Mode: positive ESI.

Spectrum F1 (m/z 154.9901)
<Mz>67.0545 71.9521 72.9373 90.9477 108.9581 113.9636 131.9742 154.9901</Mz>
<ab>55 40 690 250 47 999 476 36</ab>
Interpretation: Likely inorganic or metal-containing ion. Eluted at 337 s.

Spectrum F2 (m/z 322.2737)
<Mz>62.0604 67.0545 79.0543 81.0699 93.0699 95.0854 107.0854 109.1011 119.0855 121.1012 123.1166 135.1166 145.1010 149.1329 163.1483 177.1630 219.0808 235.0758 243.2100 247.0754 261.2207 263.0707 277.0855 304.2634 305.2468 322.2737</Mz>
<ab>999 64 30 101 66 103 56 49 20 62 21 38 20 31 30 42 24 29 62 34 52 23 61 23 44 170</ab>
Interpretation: A weak lead: NAE 18:3, C20H35NO2, [M+H]+. Eluted at 333 s.
Peaks:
m/z 62.0604 C2H8NO+
m/z 67.0545 C5H7+
m/z 81.0699 C6H9+
m/z 93.0699 C7H9+
m/z 95.0854 C7H11+
m/z 107.0854 C8H11+
m/z 109.1011 C8H13+
m/z 121.1012 C9H13+
m/z 177.1630 C13H21+
m/z 243.2100 C18H27+ loss of C2H9NO2
m/z 261.2207 C18H29O+ loss of C2H7NO
m/z 305.2468 C20H33O2+ loss of NH3
m/z 322.2737 precursor

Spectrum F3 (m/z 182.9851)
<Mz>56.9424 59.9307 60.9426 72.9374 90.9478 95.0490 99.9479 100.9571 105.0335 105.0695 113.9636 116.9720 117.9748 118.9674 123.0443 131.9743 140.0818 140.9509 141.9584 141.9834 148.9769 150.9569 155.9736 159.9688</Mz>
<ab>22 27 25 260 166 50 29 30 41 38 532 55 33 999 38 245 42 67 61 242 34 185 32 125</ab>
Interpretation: Likely inorganic or metal-containing ion. Eluted at 347 s.

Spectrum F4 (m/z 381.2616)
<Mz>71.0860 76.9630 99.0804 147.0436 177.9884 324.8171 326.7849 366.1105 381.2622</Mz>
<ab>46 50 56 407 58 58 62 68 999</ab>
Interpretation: Fragments with one fitting formula: 99.0804 C6H11O+, 71.0860 C5H11+. Candidate ion formulas, none certain: C22H37O5+, score 0.13. Eluted at 348 s.

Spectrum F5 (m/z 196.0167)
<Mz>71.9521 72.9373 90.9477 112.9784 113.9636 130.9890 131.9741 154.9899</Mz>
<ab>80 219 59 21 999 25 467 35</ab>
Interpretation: Likely inorganic or metal-containing ion. Eluted at 349 s.

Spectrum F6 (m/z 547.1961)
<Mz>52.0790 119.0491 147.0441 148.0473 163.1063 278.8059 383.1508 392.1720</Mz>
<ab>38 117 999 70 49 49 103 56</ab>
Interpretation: No annotation. Eluted at 343 s.

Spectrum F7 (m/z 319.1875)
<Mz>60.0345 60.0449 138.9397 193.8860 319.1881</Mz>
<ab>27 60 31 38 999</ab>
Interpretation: Ion formula probably C17H28NaO4+. Another ion of the same compound would help confirm this. Eluted at 338 s.

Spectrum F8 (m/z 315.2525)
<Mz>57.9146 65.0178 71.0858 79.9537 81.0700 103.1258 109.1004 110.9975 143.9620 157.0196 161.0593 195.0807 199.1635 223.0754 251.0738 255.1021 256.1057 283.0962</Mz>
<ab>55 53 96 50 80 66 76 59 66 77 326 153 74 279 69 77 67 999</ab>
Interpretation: The ion is C18H35O4+. This scan alone may not settle the call. Some main peaks are unassigned, so the spectrum may be mixed. Eluted at 334 s.

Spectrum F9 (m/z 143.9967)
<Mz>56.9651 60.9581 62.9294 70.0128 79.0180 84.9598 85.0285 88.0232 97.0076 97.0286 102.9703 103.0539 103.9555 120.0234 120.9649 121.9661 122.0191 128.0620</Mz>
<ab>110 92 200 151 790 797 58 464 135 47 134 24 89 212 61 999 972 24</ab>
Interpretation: Fragments with one fitting formula: 79.0180 C5H3O+. Eluted at 342 s.

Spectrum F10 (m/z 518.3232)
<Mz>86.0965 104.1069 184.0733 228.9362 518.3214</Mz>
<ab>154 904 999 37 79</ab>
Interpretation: C26H49NO7P+; most likely C26H48NO7P as [M+H]+. No structure assigned. Eluted at 346 s.
Peaks:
m/z 86.0965 C5H12N+
m/z 104.1069 C5H14NO+
m/z 184.0733 C5H15NO4P+
m/z 518.3214 precursor

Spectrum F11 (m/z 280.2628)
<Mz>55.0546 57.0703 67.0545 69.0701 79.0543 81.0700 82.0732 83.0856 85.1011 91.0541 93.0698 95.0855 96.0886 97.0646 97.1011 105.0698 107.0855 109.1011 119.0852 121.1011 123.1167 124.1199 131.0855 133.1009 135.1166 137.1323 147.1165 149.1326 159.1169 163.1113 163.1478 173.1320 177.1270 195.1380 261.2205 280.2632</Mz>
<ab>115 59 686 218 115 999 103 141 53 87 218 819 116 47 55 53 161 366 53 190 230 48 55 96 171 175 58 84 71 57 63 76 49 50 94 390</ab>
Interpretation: A weak lead: SPB 18:2;O2, C18H35NO2, [M+H-H2O]+. Eluted at 337 s.
Peaks:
m/z 55.0546 C4H7+
m/z 57.0703 C4H9+
m/z 67.0545 C5H7+
m/z 69.0701 C5H9+
m/z 79.0543 C6H7+
m/z 81.0700 C6H9+
m/z 83.0856 C6H11+
m/z 85.1011 C6H13+
m/z 91.0541 C7H7+
m/z 93.0698 C7H9+
m/z 95.0855 C7H11+
m/z 97.0646 C6H9O+
m/z 97.1011 C7H13+
m/z 105.0698 C8H9+
m/z 107.0855 C8H11+
m/z 109.1011 C8H13+
m/z 119.0852 C9H11+
m/z 121.1011 C9H13+
m/z 123.1167 C9H15+
m/z 131.0855 C10H11+
m/z 133.1009 C10H13+
m/z 135.1166 C10H15+
m/z 137.1323 C10H17+
m/z 147.1165 C11H15+
m/z 149.1326 C11H17+
m/z 163.1478 C12H19+
m/z 280.2632 precursor

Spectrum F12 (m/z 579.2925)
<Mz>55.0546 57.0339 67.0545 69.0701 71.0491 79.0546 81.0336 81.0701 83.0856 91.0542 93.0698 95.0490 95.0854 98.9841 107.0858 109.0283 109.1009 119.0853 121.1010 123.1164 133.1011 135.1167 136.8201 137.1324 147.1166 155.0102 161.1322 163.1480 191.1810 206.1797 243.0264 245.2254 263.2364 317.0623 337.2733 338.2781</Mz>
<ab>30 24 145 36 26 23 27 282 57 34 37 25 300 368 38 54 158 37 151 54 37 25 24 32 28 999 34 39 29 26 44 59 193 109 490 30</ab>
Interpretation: Ion formula probably C27H48O11P+. Likely class: Glycerophospholipids. Eluted at 350 s.
Peaks:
m/z 67.0545 C5H7+
m/z 81.0701 C6H9+
m/z 83.0856 C6H11+
m/z 95.0854 C7H11+
m/z 98.9841 H4O4P+
m/z 109.0283 C6H5O2+
m/z 109.1009 C8H13+
m/z 121.1010 C9H13+
m/z 123.1164 C9H15+
m/z 155.0102 C3H8O5P+
m/z 243.0264 C6H12O8P+
m/z 245.2254 C18H29+
m/z 263.2364 C18H31O+
m/z 317.0623 C9H18O10P+
m/z 337.2733 C21H37O3+

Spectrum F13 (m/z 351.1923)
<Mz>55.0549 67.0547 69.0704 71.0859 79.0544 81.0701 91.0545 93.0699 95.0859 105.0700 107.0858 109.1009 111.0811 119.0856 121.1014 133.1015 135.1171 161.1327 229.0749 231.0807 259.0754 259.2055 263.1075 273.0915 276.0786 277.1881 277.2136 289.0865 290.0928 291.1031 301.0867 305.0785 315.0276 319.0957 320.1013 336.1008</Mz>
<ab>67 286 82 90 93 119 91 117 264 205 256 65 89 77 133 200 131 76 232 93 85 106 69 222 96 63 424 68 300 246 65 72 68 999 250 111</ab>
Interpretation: Ion formula probably C18H27N2O5+. The call may need more than this one scan. Eluted at 330 s.

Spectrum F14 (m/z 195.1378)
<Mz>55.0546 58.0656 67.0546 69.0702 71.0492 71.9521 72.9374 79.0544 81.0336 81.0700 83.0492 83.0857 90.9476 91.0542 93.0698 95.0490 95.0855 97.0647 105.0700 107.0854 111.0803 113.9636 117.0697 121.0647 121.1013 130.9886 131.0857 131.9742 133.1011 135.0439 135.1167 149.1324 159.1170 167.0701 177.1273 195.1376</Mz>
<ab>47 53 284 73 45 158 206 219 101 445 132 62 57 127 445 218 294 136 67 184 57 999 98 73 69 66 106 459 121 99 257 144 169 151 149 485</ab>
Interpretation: The ion is C12H19O2+. Eluted at 332 s.
Peaks:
m/z 55.0546 C4H7+
m/z 67.0546 C5H7+
m/z 69.0702 C5H9+
m/z 71.0492 C4H7O+
m/z 79.0544 C6H7+
m/z 81.0336 C5H5O+
m/z 81.0700 C6H9+
m/z 83.0492 C5H7O+
m/z 83.0857 C6H11+
m/z 91.0542 C7H7+
m/z 93.0698 C7H9+
m/z 95.0490 C6H7O+
m/z 95.0855 C7H11+
m/z 97.0647 C6H9O+ loss of C6H10O
m/z 105.0700 C8H9+ loss of C4H10O2
m/z 107.0854 C8H11+ loss of C4H8O2
m/z 111.0803 C7H11O+ loss of C5H8O
m/z 117.0697 C9H9+ loss of C3H10O2
m/z 121.0647 C8H9O+ loss of C4H10O
m/z 121.1013 C9H13+ loss of C3H6O2
m/z 131.0857 C10H11+ loss of C2H8O2
m/z 133.1011 C10H13+ loss of C2H6O2
m/z 135.1167 C10H15+ loss of C2H4O2
m/z 149.1324 C11H17+ loss of CH2O2
m/z 159.1170 C12H15+ loss of 2 H2O
m/z 177.1273 C12H17O+ loss of H2O
m/z 195.1376 precursor

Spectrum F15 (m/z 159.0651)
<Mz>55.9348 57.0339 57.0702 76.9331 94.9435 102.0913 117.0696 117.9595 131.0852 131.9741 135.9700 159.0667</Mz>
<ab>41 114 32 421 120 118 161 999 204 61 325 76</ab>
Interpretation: Likely inorganic or metal-containing ion. This scan alone may not settle the call. Eluted at 355 s.

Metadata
Source given for the study: C57BL/6N
Acquired on: Q Exactive
Study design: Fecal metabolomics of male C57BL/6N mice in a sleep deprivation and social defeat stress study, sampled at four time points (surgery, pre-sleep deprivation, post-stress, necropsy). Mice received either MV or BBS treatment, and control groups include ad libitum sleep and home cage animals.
Time: necropsy
Latitude and longitude as deposited: 42.06 N, 87.67 W
Method: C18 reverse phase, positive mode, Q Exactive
Extract: methanol-water (1:1)
Material: rodent bedding
Dataset: ONR Primary - Stool
